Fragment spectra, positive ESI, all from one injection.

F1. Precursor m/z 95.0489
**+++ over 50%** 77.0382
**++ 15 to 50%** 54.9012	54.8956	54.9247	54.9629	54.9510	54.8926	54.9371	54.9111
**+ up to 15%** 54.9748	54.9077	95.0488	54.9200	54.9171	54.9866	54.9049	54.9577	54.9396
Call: Best ion formula, uncertain: C6H7O+. Some main peaks are unassigned, so the spectrum may be mixed. It comes off at 4.7 min.

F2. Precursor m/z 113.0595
**+++ over 50%** 71.0488 [C4H7O+ (C2H2O lost)]
**++ 15 to 50%** 95.0488 [C6H7O+ (H2O lost)]
**+ up to 15%** 54.9068	54.9133	54.9385	67.0537 [C5H7+ (CH2O2 lost)]	54.9443	54.9197	54.9006	54.9544	54.9305	54.9806	54.9029	54.9353	54.9922	85.0280 [C4H5O2+ (C2H4 lost)]	54.9239	93.9522
Call: Likely formula C6H8O2 ([M+H]+, ion C6H9O2+). It comes off at 3.9 min.

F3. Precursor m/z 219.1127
**+++ over 50%** 136.0754 [C8H10NO+ (C4H5NO lost)]
**+ up to 15%** 54.9151	174.0369	54.9084	54.9129	201.0654	54.8940	54.9556	54.9675	54.9009	54.9433	173.0294	54.9383	54.8979	54.9044	200.1380	93.8950	54.9305
Call: Likely formula C12H14N2O2 ([M+H]+, ion C12H15N2O2+). It comes off at 4.9 min.

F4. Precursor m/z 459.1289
**+++ over 50%** 327.0868 [C11H15N6O4S+]
**++ 15 to 50%** 341.0629	196.0141	195.8797	342.9582
**+ up to 15%** 314.0896 [C10H20NO8S+]	196.0934	195.9583	200.1381 [C9H18N3O2+]	195.9106	131.1482	195.8585	131.1255	195.9799	131.1363	143.0146	324.0403	196.1750
Call: Best ion formula, uncertain: C16H23N6O8S+. This scan alone may not settle the call. It comes off at 4.9 min.
Ranked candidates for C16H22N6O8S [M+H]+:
- CSc1nc(NC(=O)NC(C(=O)O)C(C)O)c2ncn(C3OC(CO)C(O)C3O)c2n1 (0.24)
- other (0.76)

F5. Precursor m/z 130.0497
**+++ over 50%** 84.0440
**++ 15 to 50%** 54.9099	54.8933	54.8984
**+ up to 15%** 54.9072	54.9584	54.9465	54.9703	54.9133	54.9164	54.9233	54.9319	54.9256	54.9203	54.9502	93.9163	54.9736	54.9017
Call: Likely formula C5H7NO3 ([M+H]+, ion C5H8NO3+). Some main peaks are unassigned, so the spectrum may be mixed. It comes off at 4.4 min.

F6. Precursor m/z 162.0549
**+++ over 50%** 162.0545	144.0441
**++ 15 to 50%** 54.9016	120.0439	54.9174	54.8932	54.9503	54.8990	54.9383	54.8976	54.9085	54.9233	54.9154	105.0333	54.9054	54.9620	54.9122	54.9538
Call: Likely formula C9H7NO2 ([M+H]+, ion C9H8NO2+). Some main peaks are unassigned, so the spectrum may be mixed. It comes off at 4.3 min.

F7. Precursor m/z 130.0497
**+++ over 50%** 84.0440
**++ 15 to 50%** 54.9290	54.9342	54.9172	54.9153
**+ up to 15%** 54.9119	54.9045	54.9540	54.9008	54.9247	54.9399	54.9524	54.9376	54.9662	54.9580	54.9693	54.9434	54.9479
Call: Likely formula C5H7NO3 ([M+H]+, ion C5H8NO3+). Some main peaks are unassigned, so the spectrum may be mixed. It comes off at 3.6 min.

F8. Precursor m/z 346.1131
**+++ over 50%** 170.0810 [C8H12NO3+]
**++ 15 to 50%** 341.0045	194.0659 [C6H12NO6+]	93.8867
**+ up to 15%** 342.9784	200.1354	270.1842	93.9826	93.9550	120.0836	196.0620	93.9320	266.0786	196.0257	195.8632	195.9316	153.0542 [C8H9O3+]	195.9911
Call: Likely formula C14H19NO9 ([M+H]+, ion C14H20NO9+). It comes off at 3.6 min.

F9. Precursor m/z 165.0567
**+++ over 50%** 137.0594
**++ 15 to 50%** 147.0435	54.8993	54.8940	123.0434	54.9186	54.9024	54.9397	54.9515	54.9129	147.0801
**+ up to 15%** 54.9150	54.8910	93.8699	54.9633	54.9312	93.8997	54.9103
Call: Formula: undetermined. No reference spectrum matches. It comes off at 4.2 min.

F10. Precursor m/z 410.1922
**+++ over 50%** 279.0973 [C13H15N2O5+]
**+ up to 15%** 341.0656	392.1808 [C19H26N3O6+ (H2O lost)]	251.1021 [C12H15N2O4+]	233.0908 [C12H13N2O3+]	195.8379	200.1385 [C9H18N3O2+]	195.9591
Call: Likely formula C19H27N3O7 ([M+H]+, ion C19H28N3O7+). It comes off at 5.0 min.
Ranked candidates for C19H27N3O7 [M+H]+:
- Tyr-Asp-Leu, CC(C)CC(NC(=O)C(CC(=O)O)NC(=O)C(N)Cc1ccc(O)cc1)C(=O)O (0.20)
- Tyr-Asp-Ile, CCC(C)C(NC(=O)C(CC(=O)O)NC(=O)C(N)Cc1ccc(O)cc1)C(=O)O (0.12)
- Asp-Tyr-Leu, CC(C)CC(NC(=O)C(Cc1ccc(O)cc1)NC(=O)C(N)CC(=O)O)C(=O)O (0.07)
- Asp-Tyr-Ile, CCC(C)C(NC(=O)C(Cc1ccc(O)cc1)NC(=O)C(N)CC(=O)O)C(=O)O (0.04)
- other (0.57)

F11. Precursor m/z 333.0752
**+++ over 50%** 201.0325 [C7H9N2O3S+]
**++ 15 to 50%** 190.9916
**+ up to 15%** 169.0059 [C6H5N2O2S+]	93.8833	93.9137	200.1360	93.8691	93.8614	270.2093	93.8768	195.8644	195.8265	131.0831	131.1656	93.8566	195.9143	93.9734 [C4NS+]	131.1534
Call: [M+H]+ of C12H16N2O7S; best candidate, uncertain: COC(=O)Cc1cn(C2OC(CO)C(O)C2O)c(=S)[nH]c1=O. It comes off at 3.9 min.
Ranked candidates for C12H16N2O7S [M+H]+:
- COC(=O)Cc1cn(C2OC(CO)C(O)C2O)c(=S)[nH]c1=O (0.51)
- other (0.49)

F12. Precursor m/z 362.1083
**+++ over 50%** 169.0492 [C8H9O4+]
**++ 15 to 50%** 345.0812 [C14H17O10+ (NH3 lost)]	341.0628
**+ up to 15%** 151.0751 [C9H11O2+]	151.0381 [C8H7O3+]	327.0701 [C14H15O9+ (H2O + NH3 lost)]	93.8920	195.8620	200.1335	342.9841	93.9214	195.9846	93.8629	131.1233	93.9488	93.9677	341.0174	195.9630
Call: Best ion formula, uncertain: C14H20NO10+. It comes off at 3.8 min.

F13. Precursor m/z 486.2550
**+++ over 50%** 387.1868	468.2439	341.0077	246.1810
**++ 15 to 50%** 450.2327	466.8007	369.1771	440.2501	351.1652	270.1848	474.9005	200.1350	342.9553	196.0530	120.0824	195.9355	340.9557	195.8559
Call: Losses from the precursor: H2O to 468.2439, 2 H2O to 450.2327, CH2O2 to 440.2501. Formula: undetermined. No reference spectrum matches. It comes off at 3.2 min.

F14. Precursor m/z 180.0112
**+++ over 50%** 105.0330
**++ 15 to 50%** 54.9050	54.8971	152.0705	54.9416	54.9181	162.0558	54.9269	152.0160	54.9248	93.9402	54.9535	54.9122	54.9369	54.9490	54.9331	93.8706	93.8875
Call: Best ion formula, uncertain: C8H6NO2S+. Some main peaks are unassigned, so the spectrum may be mixed. It comes off at 4.4 min.

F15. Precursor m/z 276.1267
**+++ over 50%** 259.0996 [C12H19O4S+ (NH3 lost)]
**++ 15 to 50%** 217.0524 [C9H13O4S+ (C3H9N lost)]	116.0703 [C5H10NO2+]
**+ up to 15%** 233.1281	117.0733 [C6H13S+]	200.1388	196.0618	93.8670	93.8785	93.9112	195.8551	258.1138	93.9685	270.2217	131.1595	195.9060	241.0889 [C12H17O3S+ (H2O + NH3 lost)]	120.0993
Call: Best ion formula, uncertain: C12H22NO4S+. This scan alone may not settle the call. It comes off at 5.0 min.

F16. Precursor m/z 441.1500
**+++ over 50%** 423.1389 [C19H23N2O9+ (H2O lost)]
**++ 15 to 50%** 265.1182 [C13H17N2O4+]
**+ up to 15%** 247.1075 [C13H15N2O3+]	341.0450
Call: Best ion formula, uncertain: C19H25N2O10+. It comes off at 4.6 min.

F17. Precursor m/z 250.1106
**+++ over 50%** 233.0838 [C10H17O4S+ (NH3 lost)]
**+ up to 15%** 93.9064	195.9560	93.9371	93.8848	200.1341	196.0275	195.9124	195.8722	196.0718	93.8936	93.9462	93.9161	55.0084	93.9954	131.1575	70.9209	94.0219
Call: Best ion formula, uncertain: C10H20NO4S+. It comes off at 3.9 min.
Ranked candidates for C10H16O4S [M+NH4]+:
- Camphorsulfonic acid, CC1(C)C2CCC1(CS(=O)(=O)O)C(=O)C2 (0.46)
- other (0.54)

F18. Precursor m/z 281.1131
**+++ over 50%** 235.1073 [C12H15N2O3+ (CH2O2 lost)]
**++ 15 to 50%** 166.0859 [C9H12NO2+]
**+ up to 15%** 263.1021 [C13H15N2O4+ (H2O lost)]	120.0803 [C8H10N+]
Call: Likely formula C13H16N2O5 ([M+H]+, ion C13H17N2O5+). This scan alone may not settle the call. It comes off at 4.1 min.

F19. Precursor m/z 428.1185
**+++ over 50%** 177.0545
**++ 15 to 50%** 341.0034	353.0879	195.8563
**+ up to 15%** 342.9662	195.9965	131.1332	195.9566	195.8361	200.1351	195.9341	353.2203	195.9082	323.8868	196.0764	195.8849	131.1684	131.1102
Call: Best ion formula, uncertain: C18H22NO11+. It comes off at 4.0 min.

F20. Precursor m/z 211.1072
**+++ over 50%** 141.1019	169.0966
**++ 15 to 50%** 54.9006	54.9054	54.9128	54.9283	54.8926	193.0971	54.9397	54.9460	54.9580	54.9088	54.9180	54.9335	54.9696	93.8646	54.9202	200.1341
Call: Best ion formula, uncertain: C10H15N2O3+. Some main peaks are unassigned, so the spectrum may be mixed. It comes off at 3.9 min.

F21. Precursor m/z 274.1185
**+++ over 50%** 228.1128 [C13H14N3O+ (CH2O2 lost)]	256.1075 [C14H14N3O2+ (H2O lost)]
**++ 15 to 50%** 110.0710 [C5H8N3+]	156.0763 [C6H10N3O2+]
Call: Tentatively O=C(Cc1ccccc1)NC(Cc1cnc[nH]1)C(=O)O or a related isomer (C14H15N3O3, [M+H]+). Likely class: Carboxylic acids and derivatives. It comes off at 3.3 min.
Ranked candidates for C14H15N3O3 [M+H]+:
- O=C(Cc1ccccc1)NC(Cc1cnc[nH]1)C(=O)O (0.15)
- other (0.85)

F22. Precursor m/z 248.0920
**+++ over 50%** 220.0964 [C12H14NO3+ (CO lost)]	130.0495 [C5H8NO3+]
**++ 15 to 50%** 102.0546 [C4H8NO2+]	137.0786	84.0441 [C4H6NO+]
**+ up to 15%** 136.0754 [C8H10NO+ (piece *NC(=O)Cc1ccccc1)]	129.0655
Call: [M+H-H2O]+ of C13H15NO5, probably N-Phenylacetylglutamic acid, O=C(O)CCC(NC(=O)Cc1ccccc1)C(=O)O. It comes off at 4.8 min.
Ranked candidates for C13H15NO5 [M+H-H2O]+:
- N-Phenylacetylglutamic acid, O=C(O)CCC(NC(=O)Cc1ccccc1)C(=O)O (0.70)
- other (0.30)

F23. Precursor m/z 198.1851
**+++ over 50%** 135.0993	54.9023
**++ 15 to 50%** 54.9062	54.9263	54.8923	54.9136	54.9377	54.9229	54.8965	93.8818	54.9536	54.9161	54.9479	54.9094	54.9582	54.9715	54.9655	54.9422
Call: Best ion formula, uncertain: C12H24NO+. Some main peaks are unassigned, so the spectrum may be mixed. It comes off at 4.4 min.

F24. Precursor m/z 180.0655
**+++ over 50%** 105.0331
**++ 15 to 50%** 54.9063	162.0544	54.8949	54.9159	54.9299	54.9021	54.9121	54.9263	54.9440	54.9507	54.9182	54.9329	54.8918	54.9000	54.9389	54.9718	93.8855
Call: Composition C9H10NO3+; not identified further. This scan alone may not settle the call. Some main peaks are unassigned, so the spectrum may be mixed. It comes off at 3.6 min.

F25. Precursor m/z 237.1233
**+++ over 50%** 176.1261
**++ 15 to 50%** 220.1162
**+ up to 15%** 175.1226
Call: Best ion formula, uncertain: C12H17N2O3+. Some main peaks are unassigned, so the spectrum may be mixed. It comes off at 3.2 min.

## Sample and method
Organism or sample type: Homo sapiens
Mass spectrometer: LTQ Orbitrap
Treatment: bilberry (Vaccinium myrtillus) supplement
Time: 48 h
Method: positive ionization, DDA, LTQ Orbitrap
Material: urine
Data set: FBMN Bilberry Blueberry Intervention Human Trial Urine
